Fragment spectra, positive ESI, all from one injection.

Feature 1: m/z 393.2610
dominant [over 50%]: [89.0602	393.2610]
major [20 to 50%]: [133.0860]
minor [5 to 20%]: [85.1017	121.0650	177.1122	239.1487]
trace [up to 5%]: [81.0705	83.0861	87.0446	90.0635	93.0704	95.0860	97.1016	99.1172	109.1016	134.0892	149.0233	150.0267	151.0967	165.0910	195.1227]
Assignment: A weak lead: MG 18:2;O, C21H38O5, [M+Na]+. This ion alone may not settle the call. Estimated probability 0.65. Eluted at 5.3 min.
Fragment ions: 81.0705 C6H9+; 83.0861 C6H11+; 85.1017 C6H13+; 87.0446 C4H7O2+; 95.0860 C7H11+; 97.1016 C7H13+; 121.0650 C8H9O+; 393.2610 C21H38NaO5+ precursor

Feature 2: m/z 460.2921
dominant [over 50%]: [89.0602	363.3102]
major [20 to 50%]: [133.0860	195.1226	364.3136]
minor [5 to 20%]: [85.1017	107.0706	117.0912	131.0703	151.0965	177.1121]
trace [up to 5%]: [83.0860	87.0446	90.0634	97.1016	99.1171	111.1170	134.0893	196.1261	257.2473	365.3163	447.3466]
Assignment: Likely CCCCCCCCCCCCOCCOCCOCCOCCOS(=O)(=O)O or a close isomer (C20H42O8S, [M+NH4]+). Likely class: Organic sulfuric acids and derivatives. Estimated probability 0.74. Eluted at 5.3 min.
Fragment ions: 85.1017 C6H13+; 89.0602 C4H9O2+; 107.0706 C4H11O3+; 117.0912 C6H13O2+; 131.0703 C6H11O3+; 151.0965 C6H15O4+; 195.1226 C8H19O5+; 363.3102 C20H43O5+
Chance of each structure for C20H42O8S [M+NH4]+: CCCCCCCCCCCCOCCOCCOCCOCCOS(=O)(=O)O: 0.74; not listed: 0.26

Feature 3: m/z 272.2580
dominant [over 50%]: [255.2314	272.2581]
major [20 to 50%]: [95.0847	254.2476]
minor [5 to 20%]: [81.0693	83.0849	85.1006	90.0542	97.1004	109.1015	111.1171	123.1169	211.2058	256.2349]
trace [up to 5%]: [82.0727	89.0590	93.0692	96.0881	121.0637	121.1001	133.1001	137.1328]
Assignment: [M+H]+ of C16H33NO2; a weak lead is Myristoyl Ethanolamide, CCCCCCCCCCCCCC(=O)NCCO or something close to it. Likely class: Organonitrogen compounds. Estimated probability 0.63. Eluted at 5.3 min.
Fragment ions: 81.0693 C6H9+; 83.0849 C6H11+; 85.1006 C6H13+; 90.0542 C3H8NO2+; 95.0847 C7H11+; 97.1004 C7H13+; 109.1015 C8H13+; 111.1171 C8H15+; 123.1169 C9H15+; 137.1328 C10H17+; 211.2058 C14H27O+; 254.2476 C16H32NO+; 255.2314 C16H31O2+; 272.2581 C16H34NO2+ precursor
Chance of each structure for C16H33NO2 [M+H]+: Myristoyl Ethanolamide, CCCCCCCCCCCCCC(=O)NCCO: 0.63; N-(3-hydroxypropyl)tridecanamide, CCCCCCCCCCCCC(=O)NCCCO: 0.08; not listed: 0.29

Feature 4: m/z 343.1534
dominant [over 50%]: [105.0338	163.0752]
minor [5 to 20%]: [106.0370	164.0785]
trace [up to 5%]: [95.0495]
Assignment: [M+H]+ of C20H22O5; best candidate, uncertain: Di(propylene glycol) dibenzoate, CC(COCC(C)OC(=O)c1ccccc1)OC(=O)c1ccccc1. Likely class: Benzene and substituted derivatives. Estimated probability 0.61. Eluted at 5.3 min.
Fragment ions: 105.0338 C7H5O+; 163.0752 C10H11O2+
Chance of each structure for C20H22O5 [M+H]+: Di(propylene glycol) dibenzoate, CC(COCC(C)OC(=O)c1ccccc1)OC(=O)c1ccccc1: 0.61; 2-(2-benzoyloxypropoxy)propyl benzoate, CC(COC(=O)c1ccccc1)OCC(C)OC(=O)c1ccccc1: 0.11; 3-(3-benzoyloxypropoxy)propyl benzoate, O=C(OCCCOCCCOC(=O)c1ccccc1)c1ccccc1: 0.10; 2-(1-benzoyloxypropan-2-yloxy)propyl benzoate, CC(COC(=O)c1ccccc1)OC(C)COC(=O)c1ccccc1: 0.09; not listed: 0.09

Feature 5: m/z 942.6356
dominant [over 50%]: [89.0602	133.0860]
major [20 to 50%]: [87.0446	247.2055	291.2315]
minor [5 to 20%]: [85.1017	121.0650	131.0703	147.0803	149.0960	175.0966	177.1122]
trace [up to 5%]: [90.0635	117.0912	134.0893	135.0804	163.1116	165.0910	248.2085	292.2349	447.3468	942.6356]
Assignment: [M+NH4]+ of C47H88O17; a weak lead is CCCCCCCCCc1ccc(OCCOCCOCCOCCOCCOCCOCCOCCOCCOCCOCCOCCOCCOCCOCCOCCO)cc1 or something close to it. Estimated probability 0.51. Eluted at 5.3 min.
Fragment ions: 85.1017 C6H13+; 87.0446 C4H7O2+; 89.0602 C4H9O2+; 117.0912 C6H13O2+; 121.0650 C8H9O+; 131.0703 C6H11O3+; 147.0803 C10H11O+; 149.0960 C10H13O+; 163.1116 C11H15O+; 165.0910 C10H13O2+; 175.0966 C8H15O4+; 247.2055 C17H27O+; 291.2315 C19H31O2+; 942.6356 C47H92NO17+ precursor
Chance of each structure for C47H88O17 [M+NH4]+: CCCCCCCCCc1ccc(OCCOCCOCCOCCOCCOCCOCCOCCOCCOCCOCCOCCOCCOCCOCCOCCO)cc1: 0.22; not listed: 0.78

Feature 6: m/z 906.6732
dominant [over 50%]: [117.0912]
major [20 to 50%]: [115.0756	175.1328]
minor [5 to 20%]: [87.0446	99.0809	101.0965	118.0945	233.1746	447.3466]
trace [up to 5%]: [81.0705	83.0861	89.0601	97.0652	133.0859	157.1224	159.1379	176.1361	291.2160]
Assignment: Likely CC(O)COC(C)COC(C)COC(C)COC(C)COC(C)COC(C)COC(C)COC(C)COC(C)COC(C)COC(C)COC(C)COC(C)COC(C)CO (C45H92O16, [M+NH4]+). Likely class: Organooxygen compounds. Estimated probability 0.77. Eluted at 5.4 min.
Fragment ions: 87.0446 C4H7O2+; 99.0809 C6H11O+; 101.0965 C6H13O+; 115.0756 C6H11O2+; 117.0912 C6H13O2+; 157.1224 C9H17O2+; 175.1328 C9H19O3+; 233.1746 C12H25O4+; 447.3466 C28H47O4+
Chance of each structure for C45H92O16 [M+NH4]+: CC(O)COC(C)COC(C)COC(C)COC(C)COC(C)COC(C)COC(C)COC(C)COC(C)COC(C)COC(C)COC(C)COC(C)COC(C)CO: 0.77; not listed: 0.23

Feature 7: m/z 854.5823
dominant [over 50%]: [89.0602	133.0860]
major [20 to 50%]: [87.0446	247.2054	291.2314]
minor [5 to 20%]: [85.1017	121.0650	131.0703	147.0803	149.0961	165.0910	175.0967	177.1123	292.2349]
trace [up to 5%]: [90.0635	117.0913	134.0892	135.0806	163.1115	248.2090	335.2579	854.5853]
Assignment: [M+NH4]+ of C43H80O15; a weak lead is CCCCCCCCCc1ccc(OCCOCCOCCOCCOCCOCCOCCOCCOCCOCCOCCOCCOCCOCCO)cc1 or something close to it. Likely class: Phenol ethers. Estimated probability 0.52. Eluted at 5.4 min.
Fragment ions: 85.1017 C6H13+; 87.0446 C4H7O2+; 89.0602 C4H9O2+; 121.0650 C8H9O+; 131.0703 C6H11O3+; 147.0803 C10H11O+; 149.0961 C10H13O+; 165.0910 C10H13O2+; 175.0967 C8H15O4+; 247.2054 C17H27O+; 291.2314 C19H31O2+; 854.5853 C43H84NO15+ precursor
Chance of each structure for C43H80O15 [M+NH4]+: CCCCCCCCCc1ccc(OCCOCCOCCOCCOCCOCCOCCOCCOCCOCCOCCOCCOCCOCCO)cc1: 0.33; CCC(C)CCC(CC)c1ccc(OCCOCCOCCOCCOCCOCCOCCOCCOCCOCCOCCOCCOCCOCCO)cc1: 0.06; CCCCCCC(C)(C)c1ccc(OCCOCCOCCOCCOCCOCCOCCOCCOCCOCCOCCOCCOCCOCCO)cc1: 0.04; not listed: 0.57

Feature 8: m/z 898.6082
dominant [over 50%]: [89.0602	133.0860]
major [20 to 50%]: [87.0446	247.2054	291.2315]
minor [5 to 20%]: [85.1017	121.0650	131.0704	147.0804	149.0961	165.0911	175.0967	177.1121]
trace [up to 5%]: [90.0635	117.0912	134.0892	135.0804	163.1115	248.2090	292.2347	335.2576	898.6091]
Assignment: [M+NH4]+ of C45H84O16; a weak lead is CCCCCCCCCc1ccc(OCCOCCOCCOCCOCCOCCOCCOCCOCCOCCOCCOCCOCCOCCOCCO)cc1 or something close to it. Estimated probability 0.52. Eluted at 5.4 min.
Fragment ions: 85.1017 C6H13+; 87.0446 C4H7O2+; 89.0602 C4H9O2+; 121.0650 C8H9O+; 131.0704 C6H11O3+; 147.0804 C10H11O+; 149.0961 C10H13O+; 165.0911 C10H13O2+; 175.0967 C8H15O4+; 247.2054 C17H27O+; 291.2315 C19H31O2+; 898.6091 C45H88NO16+ precursor
Chance of each structure for C45H84O16 [M+NH4]+: CCCCCCCCCc1ccc(OCCOCCOCCOCCOCCOCCOCCOCCOCCOCCOCCOCCOCCOCCOCCO)cc1: 0.39; CCC(C)CCC(CC)c1ccc(OCCOCCOCCOCCOCCOCCOCCOCCOCCOCCOCCOCCOCCOCCOCCO)cc1: 0.04; not listed: 0.57

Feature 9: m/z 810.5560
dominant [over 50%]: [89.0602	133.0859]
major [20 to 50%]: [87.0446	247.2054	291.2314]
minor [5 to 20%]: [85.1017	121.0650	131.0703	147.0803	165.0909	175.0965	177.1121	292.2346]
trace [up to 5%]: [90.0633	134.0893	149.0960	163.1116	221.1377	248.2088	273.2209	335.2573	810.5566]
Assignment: [M+NH4]+ of C41H76O14; a weak lead is CCCCCCCCCc1ccc(OCCOCCOCCOCCOCCOCCOCCOCCOCCOCCOCCOCCOCCO)cc1 or something close to it. Likely class: Phenol ethers. Estimated probability 0.52. Eluted at 5.4 min.
Fragment ions: 85.1017 C6H13+; 87.0446 C4H7O2+; 89.0602 C4H9O2+; 121.0650 C8H9O+; 131.0703 C6H11O3+; 147.0803 C10H11O+; 149.0960 C10H13O+; 165.0909 C10H13O2+; 175.0965 C8H15O4+; 247.2054 C17H27O+; 291.2314 C19H31O2+; 810.5566 C41H80NO14+ precursor
Chance of each structure for C41H76O14 [M+NH4]+: CCCCCCCCCc1ccc(OCCOCCOCCOCCOCCOCCOCCOCCOCCOCCOCCOCCOCCO)cc1: 0.23; CCCCCCC(C)(C)c1ccc(OCCOCCOCCOCCOCCOCCOCCOCCOCCOCCOCCOCCOCCO)cc1: 0.05; CCC(C)CCC(CC)c1ccc(OCCOCCOCCOCCOCCOCCOCCOCCOCCOCCOCCOCCOCCO)cc1: 0.05; CCCCCC(C)(CC)c1ccc(OCCOCCOCCOCCOCCOCCOCCOCCOCCOCCOCCOCCOCCO)cc1: 0.03; not listed: 0.64

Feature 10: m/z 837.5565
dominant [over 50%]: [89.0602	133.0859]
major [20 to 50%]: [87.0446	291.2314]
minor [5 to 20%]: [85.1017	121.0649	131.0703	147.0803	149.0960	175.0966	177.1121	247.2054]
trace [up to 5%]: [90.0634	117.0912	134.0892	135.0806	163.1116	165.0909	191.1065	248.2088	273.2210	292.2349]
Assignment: [M+H]+ of C43H80O15; a weak lead is CCCCCCCCCc1ccc(OCCOCCOCCOCCOCCOCCOCCOCCOCCOCCOCCOCCOCCOCCO)cc1 or something close to it. Likely class: Phenol ethers. Estimated probability 0.51. Eluted at 5.4 min.
Fragment ions: 85.1017 C6H13+; 87.0446 C4H7O2+; 89.0602 C4H9O2+; 121.0649 C8H9O+; 131.0703 C6H11O3+; 147.0803 C10H11O+; 149.0960 C10H13O+; 165.0909 C10H13O2+; 175.0966 C8H15O4+; 247.2054 C17H27O+; 291.2314 C19H31O2+
Chance of each structure for C43H80O15 [M+H]+: CCCCCCCCCc1ccc(OCCOCCOCCOCCOCCOCCOCCOCCOCCOCCOCCOCCOCCOCCO)cc1: 0.42; CCC(C)CCC(CC)c1ccc(OCCOCCOCCOCCOCCOCCOCCOCCOCCOCCOCCOCCOCCOCCO)cc1: 0.03; not listed: 0.55

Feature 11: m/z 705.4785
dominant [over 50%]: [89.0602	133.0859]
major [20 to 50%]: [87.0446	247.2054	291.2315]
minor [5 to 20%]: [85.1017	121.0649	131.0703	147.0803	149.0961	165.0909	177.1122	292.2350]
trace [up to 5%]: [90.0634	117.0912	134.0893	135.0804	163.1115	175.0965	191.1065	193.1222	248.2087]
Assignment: [M+H]+ of C37H68O12; a weak lead is CCCCCCCCCc1ccc(OCCOCCOCCOCCOCCOCCOCCOCCOCCOCCOCCO)cc1 or something close to it. Likely class: Phenol ethers. Estimated probability 0.52. Eluted at 5.4 min.
Fragment ions: 85.1017 C6H13+; 87.0446 C4H7O2+; 89.0602 C4H9O2+; 121.0649 C8H9O+; 131.0703 C6H11O3+; 147.0803 C10H11O+; 149.0961 C10H13O+; 163.1115 C11H15O+; 165.0909 C10H13O2+; 175.0965 C8H15O4+; 247.2054 C17H27O+; 291.2315 C19H31O2+
Chance of each structure for C37H68O12 [M+H]+: CCCCCCCCCc1ccc(OCCOCCOCCOCCOCCOCCOCCOCCOCCOCCOCCO)cc1: 0.38; CCCCCCC(C)(C)c1ccc(OCCOCCOCCOCCOCCOCCOCCOCCOCCOCCOCCO)cc1: 0.04; CCC(C)CCC(CC)c1ccc(OCCOCCOCCOCCOCCOCCOCCOCCOCCOCCOCCO)cc1: 0.03; not listed: 0.55

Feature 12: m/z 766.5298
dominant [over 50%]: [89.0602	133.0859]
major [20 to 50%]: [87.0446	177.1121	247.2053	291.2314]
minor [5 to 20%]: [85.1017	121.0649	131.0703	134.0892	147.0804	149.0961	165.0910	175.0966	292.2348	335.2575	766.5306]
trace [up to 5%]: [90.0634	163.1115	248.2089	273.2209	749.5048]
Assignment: [M+NH4]+ of C39H72O13; a weak lead is CCCCCCCCCc1ccc(OCCOCCOCCOCCOCCOCCOCCOCCOCCOCCOCCOCCO)cc1 or something close to it. Estimated probability 0.52. Eluted at 5.4 min.
Fragment ions: 85.1017 C6H13+; 87.0446 C4H7O2+; 89.0602 C4H9O2+; 121.0649 C8H9O+; 131.0703 C6H11O3+; 147.0804 C10H11O+; 149.0961 C10H13O+; 165.0910 C10H13O2+; 175.0966 C8H15O4+; 247.2053 C17H27O+; 273.2209 C19H29O+; 291.2314 C19H31O2+; 335.2575 C21H35O3+; 749.5048 C39H73O13+; 766.5306 C39H76NO13+ precursor
Chance of each structure for C39H72O13 [M+NH4]+: CCCCCCCCCc1ccc(OCCOCCOCCOCCOCCOCCOCCOCCOCCOCCOCCOCCO)cc1: 0.33; CCCCCCC(C)(C)c1ccc(OCCOCCOCCOCCOCCOCCOCCOCCOCCOCCOCCOCCO)cc1: 0.04; not listed: 0.63

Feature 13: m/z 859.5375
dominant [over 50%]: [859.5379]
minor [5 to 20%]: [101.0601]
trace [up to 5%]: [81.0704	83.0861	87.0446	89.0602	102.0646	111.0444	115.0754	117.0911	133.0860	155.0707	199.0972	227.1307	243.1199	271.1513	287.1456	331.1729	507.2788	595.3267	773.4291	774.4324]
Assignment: [M+Na]+ of C43H80O15; a weak lead is CCCCCCCCCc1ccc(OCCOCCOCCOCCOCCOCCOCCOCCOCCOCCOCCOCCOCCOCCO)cc1 or something close to it. This ion alone may not settle the call. Estimated probability 0.52. Eluted at 5.4 min.
Fragment ions: 81.0704 C6H9+; 83.0861 C6H11+; 87.0446 C4H7O2+; 89.0602 C4H9O2+; 101.0601 C5H9O2+; 111.0444 C6H7O2+; 115.0754 C6H11O2+; 117.0911 C6H13O2+; 155.0707 C8H11O3+; 199.0972 C10H15O4+; 243.1199 C10H20NaO5+; 271.1513 C12H24NaO5+; 331.1729 C14H28NaO7+; 773.4291 C37H66NaO15+; 859.5379 C43H80NaO15+ precursor

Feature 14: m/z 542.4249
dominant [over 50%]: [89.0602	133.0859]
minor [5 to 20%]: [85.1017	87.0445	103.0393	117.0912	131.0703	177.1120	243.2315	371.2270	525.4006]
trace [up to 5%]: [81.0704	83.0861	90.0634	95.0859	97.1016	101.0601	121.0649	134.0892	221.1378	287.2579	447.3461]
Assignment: [M+NH4]+ of C27H56O9; a weak lead is CCCCCCCCCCCOCCOCCOCCOCCOCCOCCOCCOCCO or something close to it. Likely class: Organooxygen compounds. Estimated probability 0.51. Eluted at 5.4 min.
Fragment ions: 83.0861 C6H11+; 85.1017 C6H13+; 87.0445 C4H7O2+; 89.0602 C4H9O2+; 95.0859 C7H11+; 97.1016 C7H13+; 101.0601 C5H9O2+; 103.0393 C4H7O3+; 117.0912 C6H13O2+; 121.0649 C8H9O+; 131.0703 C6H11O3+; 243.2315 C15H31O2+; 371.2270 C16H35O9+; 525.4006 C27H57O9+
Chance of each structure for C27H56O9 [M+NH4]+: CCCCCCCCCCCOCCOCCOCCOCCOCCOCCOCCOCCO: 0.51; not listed: 0.49

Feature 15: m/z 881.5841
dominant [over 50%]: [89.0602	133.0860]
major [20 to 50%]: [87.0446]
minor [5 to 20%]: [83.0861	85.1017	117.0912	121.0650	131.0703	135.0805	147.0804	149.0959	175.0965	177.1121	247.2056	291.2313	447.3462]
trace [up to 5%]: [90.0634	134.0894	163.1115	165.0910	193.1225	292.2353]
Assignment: [M+H]+ of C45H84O16; a weak lead is CCCCCCCCCc1ccc(OCCOCCOCCOCCOCCOCCOCCOCCOCCOCCOCCOCCOCCOCCOCCO)cc1 or something close to it. Estimated probability 0.51. Eluted at 5.4 min.
Fragment ions: 83.0861 C6H11+; 85.1017 C6H13+; 87.0446 C4H7O2+; 89.0602 C4H9O2+; 117.0912 C6H13O2+; 121.0650 C8H9O+; 131.0703 C6H11O3+; 135.0805 C9H11O+; 147.0804 C10H11O+; 149.0959 C10H13O+; 165.0910 C10H13O2+; 175.0965 C8H15O4+; 247.2056 C17H27O+; 291.2313 C19H31O2+; 447.3462 C28H47O4+
Chance of each structure for C45H84O16 [M+H]+: CCCCCCCCCc1ccc(OCCOCCOCCOCCOCCOCCOCCOCCOCCOCCOCCOCCOCCOCCOCCO)cc1: 0.41; CCC(C)CCC(CC)c1ccc(OCCOCCOCCOCCOCCOCCOCCOCCOCCOCCOCCOCCOCCOCCOCCO)cc1: 0.04; not listed: 0.55

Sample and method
Sample origin: Homo sapiens
Mass spectrometer: Q Exactive
Study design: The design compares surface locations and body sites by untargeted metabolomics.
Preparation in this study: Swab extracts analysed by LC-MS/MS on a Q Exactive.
Sample metadata: material: skin swab; area: right
Dataset: MS Human habitat Group 3
MassIVE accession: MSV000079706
